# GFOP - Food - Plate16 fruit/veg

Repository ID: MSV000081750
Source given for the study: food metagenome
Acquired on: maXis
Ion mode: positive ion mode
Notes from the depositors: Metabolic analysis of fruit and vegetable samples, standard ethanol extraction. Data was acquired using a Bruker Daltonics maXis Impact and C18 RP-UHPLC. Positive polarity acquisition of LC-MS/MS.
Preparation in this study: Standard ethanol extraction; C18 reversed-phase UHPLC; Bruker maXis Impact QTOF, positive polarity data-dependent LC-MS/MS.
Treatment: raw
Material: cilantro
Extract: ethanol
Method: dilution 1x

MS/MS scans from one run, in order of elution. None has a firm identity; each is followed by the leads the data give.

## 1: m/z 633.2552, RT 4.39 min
510.222[6](C27H32N3O7+) 333.064[6] 304.137[10] 303.135[54](C19H17N3O+•) 302.125[9]
301.119[15](C19H15N3O+•) 287.140[12](C19H17N3+•) 286.127[34] 285.122[100](C16H17N2O3+) 252.107[5](C9H18NO7+)
243.112[21](C14H15N2O2+) 193.087[14] 148.072[9](C4H10N3O3+) 140.071[13](C7H10NO2+)
Ion C33H37N4O9+, likely [M+H]+ of C33H36N4O9; structure open. This scan alone may not settle the call. Estimated probability 0.72.

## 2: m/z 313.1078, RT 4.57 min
178.061[4] 177.055[100](C10H9O3+) 156.012[6] 155.066[4] 150.067[6]
149.059[40](C9H9O2+) 146.031[5] 145.028[84](C9H5O2+) 117.032[7](C8H5O+) 105.035[7]
Ion C18H17O5+, likely [M+H]+ of C18H16O5; structure open. Estimated probability 0.86.
Chance of each structure: 0.17 phenacyl 3-(4-hydroxy-3-methoxyphenyl)prop-2-enoate, COc1cc(C=CC(=O)OCC(=O)c2ccccc2)ccc1O as [M+H]+; 0.09 2-Feruloyl-1-(4-Hydroxyphenyl)-1,2-ethanediol, COc1cc(C=CC(=O)OCC(O)c2ccc(O)cc2)ccc1O as [M+H-H2O]+; 0.74 not listed

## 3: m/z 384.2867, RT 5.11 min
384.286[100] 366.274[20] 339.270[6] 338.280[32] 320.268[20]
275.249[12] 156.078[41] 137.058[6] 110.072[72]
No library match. Formula candidates: C20H38N3O4+, score 0.87. The first would be C20H37N3O4 as [M+H]+. If C20H38N3O4+: peaks explained: 366.274 C20H36N3O3+, 338.280 C19H36N3O2+, 320.268 C19H34N3O+, 110.072 C5H8N3+. Neutral losses: H2O to 366.274, CH2O2 to 338.280.

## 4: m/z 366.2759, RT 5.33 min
366.275[100](C20H36N3O3+ (precursor)) 322.274[6] 321.271[17] 320.269[91](C19H34N3O+ (loss of CH2O2)) 305.262[5]
302.260[11] 276.252[6] 275.250[21] 156.077[18](C6H10N3O2+) 110.071[74](C5H8N3+)
95.059[5](C5H7N2+)
Likely C14:0 N-Acyl Histidine, CCCCCCCCCCCCCC(=O)NC(Cc1cnc[nH]1)C(=O)O or a close isomer (C20H35N3O3, [M+H]+). Likely class: Carboxylic acids and derivatives. Estimated probability 0.84.
Chance of each structure for C20H35N3O3 [M+H]+: 0.21 C14:0 N-Acyl Histidine, CCCCCCCCCCCCCC(=O)NC(Cc1cnc[nH]1)C(=O)O; 0.79 not listed

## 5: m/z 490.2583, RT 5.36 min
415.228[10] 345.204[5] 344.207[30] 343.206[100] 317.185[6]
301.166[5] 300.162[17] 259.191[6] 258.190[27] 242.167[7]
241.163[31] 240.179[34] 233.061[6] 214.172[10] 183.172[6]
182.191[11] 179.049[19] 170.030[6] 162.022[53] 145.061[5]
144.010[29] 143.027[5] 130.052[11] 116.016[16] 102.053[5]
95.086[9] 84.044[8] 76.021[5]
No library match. No confident formula. Small ions: 95.086 C7H11+, 84.044 C4H6NO+.

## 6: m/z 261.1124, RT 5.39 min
190.057[10] 189.055[74](C11H9O3+ (loss of C4H8O)) 189.015[3] 185.059[2] 177.055[3]
173.060[4] 161.060[8](C10H9O2+) 159.045[9](C10H7O2+) 149.013[3] 132.051[11]
131.049[100](C9H7O+) 103.053[10]
[M+H]+ of C15H16O4; a weak lead is Isomeranzin, COc1ccc2ccc(=O)oc2c1CC(=O)C(C)C or something close to it. Likely class: Coumarins and derivatives. Estimated probability 0.56.
Chance of each structure: 0.13 Meranzin, COc1ccc2ccc(=O)oc2c1CC(O)C(C)(C)O as [M+H-H2O]+; 0.09 Isomeranzin, COc1ccc2ccc(=O)oc2c1CC(=O)C(C)C as [M+H]+; 0.08 Meranzin, COc1ccc2ccc(=O)oc2c1CC1OC1(C)C as [M+H]+; 0.70 not listed

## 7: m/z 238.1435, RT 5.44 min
238.143[8](C13H20NO3+ (precursor)) 179.127[12] 178.123[100](C11H16NO+ (loss of C2H4O2)) 150.130[5] 149.085[4]
148.075[34](C9H10NO+ (loss of C4H10O2)) 137.119[4] 137.100[4] 136.113[26](C9H14N+) 135.104[4]
122.055[3] 119.087[6] 119.059[3] 109.098[3] 109.064[10](C7H9O+)
108.078[3]
Ion C13H20NO3+, likely [M+H]+ of C13H19NO3; structure open. This scan alone may not settle the call. Estimated probability 0.83.

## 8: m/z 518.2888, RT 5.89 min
518.289[4](C24H44N3O7S+ (precursor)) 444.258[5] 443.258[15](C22H39N2O5S+ (loss of C2H5NO2)) 373.236[6](C23H33O4+) 372.238[19]
371.236[100](C19H35N2O3S+) 345.221[4](C17H33N2O3S+) 328.193[14](C17H30NO3S+) 288.221[5] 287.224[5]
286.221[28] 270.200[5] 269.193[16](C16H29OS+) 268.215[22] 242.192[13](C14H28NS+)
233.063[4](C13H13O2S+) 210.222[8](C14H28N+) 193.196[4] 189.032[4] 179.048[5](C5H11N2O3S+)
162.022[30](C5H8NO3S+) 144.012[7](C5H6NO2S+) 130.049[8](C5H8NO3+) 116.018[9] 76.022[5](C2H6NS+)
[M+H]+ of C24H43N3O7S; a weak lead is CCCCCCCCCCCCCC(=O)NC(CCC(=O)NC(CS)C(=O)NCC(=O)O)C(=O)O or something close to it. Likely class: Carboxylic acids and derivatives. Estimated probability 0.50.
Chance of each structure for C24H43N3O7S [M+H]+: 0.10 CCCCCCCCCCCCCC(=O)NC(CCC(=O)NC(CS)C(=O)NCC(=O)O)C(=O)O; 0.90 not listed
